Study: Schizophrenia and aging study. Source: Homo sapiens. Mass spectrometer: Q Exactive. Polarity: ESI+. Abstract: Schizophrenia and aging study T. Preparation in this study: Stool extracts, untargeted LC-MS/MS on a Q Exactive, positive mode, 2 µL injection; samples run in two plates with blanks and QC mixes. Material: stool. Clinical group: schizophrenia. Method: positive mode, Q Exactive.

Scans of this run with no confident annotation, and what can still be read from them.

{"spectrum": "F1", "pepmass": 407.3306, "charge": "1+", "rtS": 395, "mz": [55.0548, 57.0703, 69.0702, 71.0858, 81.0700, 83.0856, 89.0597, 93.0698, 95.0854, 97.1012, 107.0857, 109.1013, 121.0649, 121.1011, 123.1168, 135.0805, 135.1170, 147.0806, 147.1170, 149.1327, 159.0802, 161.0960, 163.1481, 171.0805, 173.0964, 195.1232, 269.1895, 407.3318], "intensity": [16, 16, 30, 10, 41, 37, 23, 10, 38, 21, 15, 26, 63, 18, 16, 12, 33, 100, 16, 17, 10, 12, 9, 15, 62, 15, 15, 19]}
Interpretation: Ion formula probably C29H43O+. Class: Steroids and steroid derivatives.
Peak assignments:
- 407.3318 precursor
- 269.1895 C19H25O+
- 173.0964 C12H13O+
- 171.0805 C12H11O+
- 163.1481 C12H19+
- 161.0960 C11H13O+
- 159.0802 C11H11O+
- 149.1327 C11H17+
- 147.1170 C11H15+
- 147.0806 C10H11O+
- 135.1170 C10H15+
- 135.0805 C9H11O+
- 123.1168 C9H15+
- 121.1011 C9H13+
- 121.0649 C8H9O+
- 109.1013 C8H13+
- 107.0857 C8H11+
- 97.1012 C7H13+
- 95.0854 C7H11+
- 93.0698 C7H9+
- 83.0856 C6H11+
- 81.0700 C6H9+
- 71.0858 C5H11+
- 69.0702 C5H9+
- 57.0703 C4H9+
- 55.0548 C4H7+
Candidates, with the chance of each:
- 0.08 CCC(C=CC(C)C1CCC2C3C=CC4=CC(=O)C=CC4(C)C3CCC12C)C(C)C as [M+H]+
- 0.03 CCC(O)(C=CC(C)C1CCC2C3CCC4=CC(=O)C=CC4(C)C3CCC12C)C(C)C as [M+H-H2O]+ (in silico)
- 0.89 other

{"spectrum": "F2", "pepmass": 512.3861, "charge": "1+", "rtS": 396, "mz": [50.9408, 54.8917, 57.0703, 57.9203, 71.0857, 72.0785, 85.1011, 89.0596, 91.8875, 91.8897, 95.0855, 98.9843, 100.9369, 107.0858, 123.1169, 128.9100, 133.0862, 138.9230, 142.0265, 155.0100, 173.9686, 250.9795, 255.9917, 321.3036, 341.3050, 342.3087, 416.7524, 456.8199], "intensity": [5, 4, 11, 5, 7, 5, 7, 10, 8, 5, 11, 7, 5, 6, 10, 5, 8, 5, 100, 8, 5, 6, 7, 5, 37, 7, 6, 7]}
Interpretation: By mass alone: 133.0862 C6H13O3+, 123.1169 C9H15+, 107.0858 C8H11+, 95.0855 C7H11+, 89.0596 C4H9O2+, 85.1011 C6H13+, 71.0857 C5H11+, 57.0703 C4H9+. Tentative formulas, best first: C29H55NO4P+, score 0.27.

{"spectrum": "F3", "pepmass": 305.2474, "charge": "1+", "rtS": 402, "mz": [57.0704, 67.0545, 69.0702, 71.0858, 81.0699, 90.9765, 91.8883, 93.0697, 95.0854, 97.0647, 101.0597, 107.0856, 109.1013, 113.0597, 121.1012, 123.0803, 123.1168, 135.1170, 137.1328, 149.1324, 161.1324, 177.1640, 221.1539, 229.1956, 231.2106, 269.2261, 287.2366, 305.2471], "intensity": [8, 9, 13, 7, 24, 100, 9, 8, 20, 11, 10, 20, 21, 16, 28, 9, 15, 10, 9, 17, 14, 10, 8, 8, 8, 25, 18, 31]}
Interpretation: C20H33O2+; most likely C20H32O2 as [M+H]+. No structure assigned.
Peak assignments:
- 305.2471 precursor
- 287.2366 C20H31O+ loss of H2O
- 269.2261 C20H29+ loss of 2 H2O
- 231.2106 C17H27+ loss of C3H6O2
- 229.1956 C17H25+ loss of C3H8O2
- 221.1539 C14H21O2+ loss of C6H12
- 177.1640 C13H21+
- 161.1324 C12H17+
- 149.1324 C11H17+
- 137.1328 C10H17+
- 135.1170 C10H15+
- 123.1168 C9H15+
- 123.0803 C8H11O+
- 121.1012 C9H13+
- 113.0597 C6H9O2+
- 109.1013 C8H13+
- 107.0856 C8H11+
- 101.0597 C5H9O2+
- 97.0647 C6H9O+
- 95.0854 C7H11+
- 93.0697 C7H9+
- 81.0699 C6H9+
- 71.0858 C5H11+
- 69.0702 C5H9+
- 67.0545 C5H7+
- 57.0704 C4H9+
